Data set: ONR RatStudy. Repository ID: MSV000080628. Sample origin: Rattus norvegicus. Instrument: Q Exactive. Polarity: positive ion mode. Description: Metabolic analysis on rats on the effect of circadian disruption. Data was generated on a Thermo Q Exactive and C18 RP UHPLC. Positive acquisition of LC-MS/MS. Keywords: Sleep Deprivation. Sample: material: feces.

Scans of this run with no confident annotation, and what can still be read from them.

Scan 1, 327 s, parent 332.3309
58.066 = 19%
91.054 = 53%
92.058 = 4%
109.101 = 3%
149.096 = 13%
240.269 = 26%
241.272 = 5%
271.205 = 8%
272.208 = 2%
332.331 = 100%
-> Tentatively Benzyl-dimethyl-tetradecylammonium, CCCCCCCCCCCCCC[N+](C)(C)Cc1ccccc1 or a related isomer (C23H42N, [M]+). Likely class: Benzene and substituted derivatives.
Chance of each structure for C23H42N [M]+: Benzyl-dimethyl-tetradecylammonium, CCCCCCCCCCCCCC[N+](C)(C)Cc1ccccc1: 64%; not listed: 36%
Fragment ions: 58.066 = C3H8N+; 91.054 = C7H7+; 109.101 = C8H13+; 240.269 = C16H34N+ loss of C7H8; 332.331 = C23H42N+ (precursor)

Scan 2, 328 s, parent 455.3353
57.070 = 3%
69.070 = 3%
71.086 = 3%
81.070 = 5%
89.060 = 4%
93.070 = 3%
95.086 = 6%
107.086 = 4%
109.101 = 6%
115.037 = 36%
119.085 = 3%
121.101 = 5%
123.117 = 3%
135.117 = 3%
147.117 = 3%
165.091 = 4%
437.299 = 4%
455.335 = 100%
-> Best ion formula, uncertain: C24H48NaO6+. This scan alone may not settle the call.
Fragment ions: 57.070 = C4H9+; 69.070 = C5H9+; 71.086 = C5H11+; 81.070 = C6H9+; 93.070 = C7H9+; 95.086 = C7H11+; 107.086 = C8H11+; 109.101 = C8H13+; 115.037 = C3H8NaO3+; 119.085 = C9H11+; 123.117 = C9H15+; 135.117 = C10H15+; 147.117 = C11H15+; 165.091 = C10H13O2+; 455.335 = C24H48NaO6+ (precursor)

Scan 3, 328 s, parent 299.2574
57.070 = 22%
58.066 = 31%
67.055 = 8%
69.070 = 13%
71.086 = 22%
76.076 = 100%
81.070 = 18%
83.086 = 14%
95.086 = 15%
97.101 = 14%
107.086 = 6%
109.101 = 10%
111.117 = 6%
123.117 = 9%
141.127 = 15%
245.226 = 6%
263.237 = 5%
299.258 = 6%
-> The ion is C18H35O3+.
Fragment ions: 57.070 = C4H9+; 67.055 = C5H7+; 69.070 = C5H9+; 71.086 = C5H11+; 81.070 = C6H9+; 83.086 = C6H11+; 95.086 = C7H11+; 97.101 = C7H13+; 107.086 = C8H11+; 109.101 = C8H13+; 111.117 = C8H15+; 123.117 = C9H15+; 141.127 = C9H17O+; 245.226 = C18H29+ loss of 3 H2O; 263.237 = C18H31O+ loss of 2 H2O; 299.258 = C18H35O3+ (precursor)

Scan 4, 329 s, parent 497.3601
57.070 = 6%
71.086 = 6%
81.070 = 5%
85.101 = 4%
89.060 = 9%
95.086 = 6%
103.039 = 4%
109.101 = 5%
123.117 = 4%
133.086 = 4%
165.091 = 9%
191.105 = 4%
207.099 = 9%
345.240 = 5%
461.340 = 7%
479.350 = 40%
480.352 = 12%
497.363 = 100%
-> Likely formula C30H50O4 ([M+Na]+, ion C30H50NaO4+). Likely class: Prenol lipids.
Chance of each structure for C30H50O4 [M+Na]+: CC(C)=CCCC(C)=CC(O)CC(C)=CCCC1(C)C(CCCO)C(=C(C)C=O)CCC1(C)O: 19%; Isoiridogermanal, CC(C)=CCCC(C)=CCC(O)C(C)=CCCC1(C)C(CCCO)C(=C(C)C=O)CCC1(C)O: 9%; not listed: 72%
Fragment ions: 57.070 = C4H9+; 71.086 = C5H11+; 81.070 = C6H9+; 85.101 = C6H13+; 95.086 = C7H11+; 103.039 = C4H7O3+; 109.101 = C8H13+; 123.117 = C9H15+; 165.091 = C10H13O2+; 191.105 = C10H16NaO2+; 207.099 = C10H16NaO3+; 345.240 = C20H34NaO3+; 479.350 = C30H48NaO3+ loss of H2O; 497.363 = C30H50NaO4+ (precursor)

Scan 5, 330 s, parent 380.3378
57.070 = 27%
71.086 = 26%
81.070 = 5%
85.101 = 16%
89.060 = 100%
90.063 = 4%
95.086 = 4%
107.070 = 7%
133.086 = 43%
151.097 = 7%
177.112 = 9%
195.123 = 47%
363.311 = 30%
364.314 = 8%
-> [M+NH4]+ of C20H42O5; probably 3,6,9,12-Tetraoxatetracosan-1-ol, CCCCCCCCCCCCOCCOCCOCCOCCO or a near isomer. Likely class: Organooxygen compounds.
Chance of each structure for C20H42O5 [M+NH4]+: 3,6,9,12-Tetraoxatetracosan-1-ol, CCCCCCCCCCCCOCCOCCOCCOCCO: 80%; 2-[2-[2-[2-(3-methylundecoxy)ethoxy]ethoxy]ethoxy]ethanol, CCCCCCCCC(C)CCOCCOCCOCCOCCO: 6%; not listed: 14%
Fragment ions: 57.070 = C4H9+; 71.086 = C5H11+; 81.070 = C6H9+; 85.101 = C6H13+; 95.086 = C7H11+; 107.070 = C4H11O3+; 151.097 = C6H15O4+; 195.123 = C8H19O5+; 363.311 = C20H43O5+ loss of NH3

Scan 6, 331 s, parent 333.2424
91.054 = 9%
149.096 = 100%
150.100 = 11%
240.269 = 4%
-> Likely formula C21H32O3 ([M+H]+, ion C21H33O3+). This ion alone may not settle the call.
Fragment ions: 91.054 = C7H7+; 149.096 = C10H13O+

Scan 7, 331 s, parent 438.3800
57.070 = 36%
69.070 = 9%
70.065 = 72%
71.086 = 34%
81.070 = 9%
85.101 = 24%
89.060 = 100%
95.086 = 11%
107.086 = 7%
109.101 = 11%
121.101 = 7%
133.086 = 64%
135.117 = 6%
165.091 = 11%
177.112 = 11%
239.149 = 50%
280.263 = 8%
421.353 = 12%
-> Best ion formula, uncertain: C23H52NO6+. Likely class: Organooxygen compounds.
Fragment ions: 57.070 = C4H9+; 69.070 = C5H9+; 71.086 = C5H11+; 81.070 = C6H9+; 85.101 = C6H13+; 95.086 = C7H11+; 107.086 = C8H11+; 109.101 = C8H13+; 135.117 = C10H15+; 165.091 = C10H13O2+; 239.149 = C10H23O6+; 421.353 = C23H49O6+ loss of NH3

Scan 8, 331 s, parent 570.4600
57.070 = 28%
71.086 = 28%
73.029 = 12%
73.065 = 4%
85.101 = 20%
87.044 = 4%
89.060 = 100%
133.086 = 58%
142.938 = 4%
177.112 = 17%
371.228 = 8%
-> Tentatively CCCCCCCCCCCCCOCCOCCOCCOCCOCCOCCOCCOCCO or a related isomer (C29H60O9, [M+NH4]+). Likely class: Organooxygen compounds.
Chance of each structure for C29H60O9 [M+NH4]+: CCCCCCCCCCCCCOCCOCCOCCOCCOCCOCCOCCOCCO: 41%; CC(C)CCCCCCCCCCOCCOCCOCCOCCOCCOCCOCCOCCO: 10%; not listed: 49%
Fragment ions: 57.070 = C4H9+; 71.086 = C5H11+; 73.029 = C3H5O2+; 73.065 = C4H9O+; 85.101 = C6H13+; 87.044 = C4H7O2+; 89.060 = C4H9O2+; 133.086 = C6H13O3+; 177.112 = C8H17O4+; 371.228 = C16H35O9+

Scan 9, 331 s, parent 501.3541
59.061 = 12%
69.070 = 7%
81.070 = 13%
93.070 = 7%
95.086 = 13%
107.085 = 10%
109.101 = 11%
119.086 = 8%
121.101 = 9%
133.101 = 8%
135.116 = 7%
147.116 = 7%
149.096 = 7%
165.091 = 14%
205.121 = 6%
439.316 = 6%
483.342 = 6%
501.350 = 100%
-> Candidate ion formulas, none certain: C26H49N2O7+ 0.56. If right, neutral C26H48N2O7, [M+H]+. Under C26H49N2O7+: peaks explained: 483.342 C26H47N2O6+, 439.316 C24H43N2O5+, 165.091 C10H13O2+, 149.096 C10H13O+, 147.116 C11H15+, 135.116 C10H15+, 133.101 C10H13+, 119.086 C9H11+, 109.101 C8H13+, 107.085 C8H11+, 95.086 C7H11+, 93.070 C7H9+, 81.070 C6H9+, 69.070 C5H9+, 59.061 C2H7N2+. Precursor loses H2O to 483.342.

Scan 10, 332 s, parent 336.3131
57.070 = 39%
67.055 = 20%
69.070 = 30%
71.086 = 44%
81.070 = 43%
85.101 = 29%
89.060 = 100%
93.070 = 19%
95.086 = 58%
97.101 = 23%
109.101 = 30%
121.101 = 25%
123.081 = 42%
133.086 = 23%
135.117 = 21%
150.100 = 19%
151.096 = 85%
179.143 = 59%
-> Tentatively Triethylene Glycol Monododecyl Ether, CCCCCCCCCCCCOCCOCCOCCO or a related isomer (C18H38O4, [M+NH4]+).
Chance of each structure for C18H38O4 [M+NH4]+: Triethylene Glycol Monododecyl Ether, CCCCCCCCCCCCOCCOCCOCCO: 54%; 2-[2-[2-(10-methylundecoxy)ethoxy]ethoxy]ethanol, CC(C)CCCCCCCCCOCCOCCOCCO: 3%; not listed: 43%
Fragment ions: 57.070 = C4H9+; 67.055 = C5H7+; 69.070 = C5H9+; 71.086 = C5H11+; 81.070 = C6H9+; 85.101 = C6H13+; 93.070 = C7H9+; 95.086 = C7H11+; 97.101 = C7H13+; 109.101 = C8H13+; 123.081 = C8H11O+; 135.117 = C10H15+; 151.096 = C6H15O4+; 179.143 = C12H19O+

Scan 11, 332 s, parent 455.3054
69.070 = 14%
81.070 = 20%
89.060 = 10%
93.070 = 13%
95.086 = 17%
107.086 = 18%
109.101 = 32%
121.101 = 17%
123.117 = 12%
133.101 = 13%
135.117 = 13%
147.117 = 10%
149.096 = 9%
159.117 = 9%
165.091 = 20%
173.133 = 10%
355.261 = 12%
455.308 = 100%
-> Low-mass fragments fit 173.133 C13H17+, 159.117 C12H15+, 147.117 C11H15+, 135.117 C10H15+, 133.101 C10H13+, 123.117 C9H15+, 109.101 C8H13+, 107.086 C8H11+, 95.086 C7H11+, 93.070 C7H9+, 89.060 C4H9O2+, 81.070 C6H9+, 69.070 C5H9+. Commonly read as 89.060 (polyethylene glycol unit), though other structures fit.

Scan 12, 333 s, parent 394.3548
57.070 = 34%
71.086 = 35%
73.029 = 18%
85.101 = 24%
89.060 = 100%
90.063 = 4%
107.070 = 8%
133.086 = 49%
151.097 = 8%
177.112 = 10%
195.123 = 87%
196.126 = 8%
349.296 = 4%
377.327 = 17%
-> Likely formula C21H44O5 ([M+NH4]+, ion C21H48NO5+).
Chance of each structure for C21H44O5 [M+NH4]+: 2-[2-[2-(2-tridecoxyethoxy)ethoxy]ethoxy]ethanol, CCCCCCCCCCCCCOCCOCCOCCOCCO: 30%; not listed: 70%
Fragment ions: 57.070 = C4H9+; 71.086 = C5H11+; 73.029 = C3H5O2+; 85.101 = C6H13+; 107.070 = C4H11O3+; 151.097 = C6H15O4+; 195.123 = C8H19O5+; 349.296 = C19H41O5+ loss of C2H7N; 377.327 = C21H45O5+ loss of NH3

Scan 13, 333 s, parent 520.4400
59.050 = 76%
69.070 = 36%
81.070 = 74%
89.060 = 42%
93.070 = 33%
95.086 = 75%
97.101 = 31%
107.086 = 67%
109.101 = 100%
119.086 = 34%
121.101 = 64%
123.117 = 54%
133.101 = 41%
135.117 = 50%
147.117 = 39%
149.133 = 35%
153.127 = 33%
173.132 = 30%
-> Low-mass fragments fit 173.132 C13H17+, 149.133 C11H17+, 147.117 C11H15+, 135.117 C10H15+, 133.101 C10H13+, 123.117 C9H15+, 119.086 C9H11+, 109.101 C8H13+, 107.086 C8H11+, 97.101 C7H13+, 95.086 C7H11+, 93.070 C7H9+, 89.060 C4H9O2+, 81.070 C6H9+, 69.070 C5H9+, 59.050 C3H7O+. Commonly read as 89.060 (polyethylene glycol unit), though other structures fit.

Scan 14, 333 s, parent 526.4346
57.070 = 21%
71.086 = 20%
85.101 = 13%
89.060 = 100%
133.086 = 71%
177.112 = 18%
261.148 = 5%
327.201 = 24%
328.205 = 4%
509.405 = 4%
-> Tentatively CCCCCCCCCCCCCOCCOCCOCCOCCOCCOCCOCCO or a related isomer (C27H56O8, [M+NH4]+). Likely class: Organooxygen compounds.
Chance of each structure for C27H56O8 [M+NH4]+: CCCCCCCCCCCCCOCCOCCOCCOCCOCCOCCOCCO: 69%; CC(C)CCCCCCCCCCOCCOCCOCCOCCOCCOCCOCCO: 4%; not listed: 27%
Fragment ions: 57.070 = C4H9+; 71.086 = C5H11+; 85.101 = C6H13+; 327.201 = C14H31O8+; 509.405 = C27H57O8+ loss of NH3

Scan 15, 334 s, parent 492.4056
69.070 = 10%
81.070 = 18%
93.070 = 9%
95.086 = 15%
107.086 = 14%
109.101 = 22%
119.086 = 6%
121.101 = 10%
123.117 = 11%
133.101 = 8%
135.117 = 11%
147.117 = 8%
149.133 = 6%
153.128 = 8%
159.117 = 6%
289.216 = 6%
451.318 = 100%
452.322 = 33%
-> Likely formula C30H50O4 ([M+NH4]+, ion C30H54NO4+). Much of the strong signal is not assigned to this ion.

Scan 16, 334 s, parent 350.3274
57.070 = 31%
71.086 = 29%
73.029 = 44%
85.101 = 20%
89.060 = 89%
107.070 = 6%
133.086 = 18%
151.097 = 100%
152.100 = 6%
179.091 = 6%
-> Tentatively 2-[2-(2-tridecoxyethoxy)ethoxy]ethanol, CCCCCCCCCCCCCOCCOCCOCCO or a related isomer (C19H40O4, [M+NH4]+). Likely class: Organooxygen compounds.
Chance of each structure for C19H40O4 [M+NH4]+: 2-[2-(2-tridecoxyethoxy)ethoxy]ethanol, CCCCCCCCCCCCCOCCOCCOCCO: 64%; 2-[2-[2-(11-methyldodecoxy)ethoxy]ethoxy]ethanol, CC(C)CCCCCCCCCCOCCOCCOCCO: 3%; not listed: 33%
Fragment ions: 57.070 = C4H9+; 71.086 = C5H11+; 73.029 = C3H5O2+; 85.101 = C6H13+; 107.070 = C4H11O3+; 151.097 = C6H15O4+

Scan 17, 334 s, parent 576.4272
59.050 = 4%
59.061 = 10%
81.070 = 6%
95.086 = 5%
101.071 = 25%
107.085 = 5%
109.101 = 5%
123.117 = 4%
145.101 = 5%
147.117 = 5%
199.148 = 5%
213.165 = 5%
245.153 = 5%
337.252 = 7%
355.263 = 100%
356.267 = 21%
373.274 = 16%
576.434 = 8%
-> Low-mass fragments fit 147.117 C11H15+, 107.085 C8H11+, 101.071 C4H9N2O+, 95.086 C7H11+, 81.070 C6H9+, 59.061 C2H7N2+.

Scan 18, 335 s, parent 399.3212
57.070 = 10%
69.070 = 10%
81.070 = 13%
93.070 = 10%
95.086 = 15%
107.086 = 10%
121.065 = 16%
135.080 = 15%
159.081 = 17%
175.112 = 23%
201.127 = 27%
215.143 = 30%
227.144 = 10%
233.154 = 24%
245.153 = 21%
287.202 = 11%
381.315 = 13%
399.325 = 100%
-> Candidate ion formulas, none certain: C22H43N2O4+ 0.10. Low-mass fragments fit 107.086 C8H11+, 95.086 C7H11+, 93.070 C7H9+, 81.070 C6H9+, 69.070 C5H9+, 57.070 C4H9+.

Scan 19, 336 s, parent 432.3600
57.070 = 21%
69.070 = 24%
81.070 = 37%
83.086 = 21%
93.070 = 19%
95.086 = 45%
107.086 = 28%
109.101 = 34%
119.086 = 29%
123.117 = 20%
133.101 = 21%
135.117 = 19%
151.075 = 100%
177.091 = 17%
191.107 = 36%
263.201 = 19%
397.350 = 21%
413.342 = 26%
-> Low-mass fragments fit 135.117 C10H15+, 133.101 C10H13+, 123.117 C9H15+, 119.086 C9H11+, 109.101 C8H13+, 107.086 C8H11+, 95.086 C7H11+, 93.070 C7H9+, 83.086 C6H11+, 81.070 C6H9+, 69.070 C5H9+, 57.070 C4H9+.

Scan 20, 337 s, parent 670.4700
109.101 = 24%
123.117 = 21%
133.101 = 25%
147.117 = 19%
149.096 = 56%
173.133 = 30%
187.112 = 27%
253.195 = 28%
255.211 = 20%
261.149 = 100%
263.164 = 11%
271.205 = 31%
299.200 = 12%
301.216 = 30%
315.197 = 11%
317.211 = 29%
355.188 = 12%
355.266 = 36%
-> Likely formula C40H60O7 ([M+NH4]+, ion C40H64NO7+). This scan alone may not settle the call.
Fragment ions: 109.101 = C8H13+; 123.117 = C9H15+; 133.101 = C10H13+; 147.117 = C11H15+; 149.096 = C10H13O+; 173.133 = C13H17+; 187.112 = C13H15O+; 253.195 = C19H25+; 255.211 = C19H27+; 261.149 = C16H21O3+; 263.164 = C16H23O3+; 271.205 = C19H27O+; 299.200 = C20H27O2+; 301.216 = C20H29O2+; 315.197 = C20H27O3+; 317.211 = C20H29O3+

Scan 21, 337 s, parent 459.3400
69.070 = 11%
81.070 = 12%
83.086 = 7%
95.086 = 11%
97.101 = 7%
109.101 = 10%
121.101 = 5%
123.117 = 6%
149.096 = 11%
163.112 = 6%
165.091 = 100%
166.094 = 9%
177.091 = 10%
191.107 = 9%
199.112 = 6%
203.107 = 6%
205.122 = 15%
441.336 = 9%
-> Low-mass fragments fit 123.117 C9H15+, 109.101 C8H13+, 97.101 C7H13+, 95.086 C7H11+, 83.086 C6H11+, 81.070 C6H9+, 69.070 C5H9+.

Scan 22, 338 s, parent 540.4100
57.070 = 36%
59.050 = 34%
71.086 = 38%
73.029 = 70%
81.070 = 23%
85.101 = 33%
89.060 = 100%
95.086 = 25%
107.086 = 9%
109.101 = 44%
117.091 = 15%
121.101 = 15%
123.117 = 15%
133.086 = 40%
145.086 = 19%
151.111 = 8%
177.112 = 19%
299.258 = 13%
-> Likely formula C27H54O9 ([M+NH4]+, ion C27H58NO9+). This scan alone may not settle the call.
Fragment ions: 57.070 = C4H9+; 59.050 = C3H7O+; 71.086 = C5H11+; 73.029 = C3H5O2+; 81.070 = C6H9+; 85.101 = C6H13+; 89.060 = C4H9O2+; 95.086 = C7H11+; 107.086 = C8H11+; 109.101 = C8H13+; 117.091 = C6H13O2+; 123.117 = C9H15+; 133.086 = C6H13O3+; 145.086 = C7H13O3+; 151.111 = C10H15O+; 177.112 = C8H17O4+

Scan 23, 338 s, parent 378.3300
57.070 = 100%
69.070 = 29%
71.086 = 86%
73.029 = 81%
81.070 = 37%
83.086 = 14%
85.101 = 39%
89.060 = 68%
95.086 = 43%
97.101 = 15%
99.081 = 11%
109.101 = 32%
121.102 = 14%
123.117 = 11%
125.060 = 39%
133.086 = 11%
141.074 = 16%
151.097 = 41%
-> Low-mass fragments fit 123.117 C9H15+, 109.101 C8H13+, 99.081 C6H11O+, 97.101 C7H13+, 95.086 C7H11+, 89.060 C4H9O2+, 85.101 C6H13+, 83.086 C6H11+, 81.070 C6H9+, 73.029 C3H5O2+, 71.086 C5H11+, 69.070 C5H9+, 57.070 C4H9+. Commonly read as 89.060 (polyethylene glycol unit), though other structures fit.

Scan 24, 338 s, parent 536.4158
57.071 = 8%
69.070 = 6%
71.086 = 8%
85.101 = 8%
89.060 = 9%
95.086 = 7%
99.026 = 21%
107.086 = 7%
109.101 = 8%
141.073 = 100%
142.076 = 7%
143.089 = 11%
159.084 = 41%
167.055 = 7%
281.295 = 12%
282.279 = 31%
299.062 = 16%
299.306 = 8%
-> Best ion formula, uncertain: C28H58NO8+. This ion alone may not settle the call. Much of the strong signal is not assigned to this ion.

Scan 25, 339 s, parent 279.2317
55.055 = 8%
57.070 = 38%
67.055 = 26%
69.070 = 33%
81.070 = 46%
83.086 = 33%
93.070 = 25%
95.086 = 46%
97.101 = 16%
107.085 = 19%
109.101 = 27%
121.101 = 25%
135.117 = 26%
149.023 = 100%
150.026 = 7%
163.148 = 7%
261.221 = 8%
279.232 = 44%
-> The ion is C18H31O2+. Likely class: Fatty Acyls. Possibly formed in the source.
Fragment ions: 55.055 = C4H7+; 57.070 = C4H9+; 67.055 = C5H7+; 69.070 = C5H9+; 81.070 = C6H9+; 83.086 = C6H11+; 93.070 = C7H9+; 95.086 = C7H11+; 97.101 = C7H13+; 107.085 = C8H11+; 109.101 = C8H13+; 135.117 = C10H15+; 163.148 = C12H19+; 261.221 = C18H29O+ loss of H2O; 279.232 = C18H31O2+ (precursor)
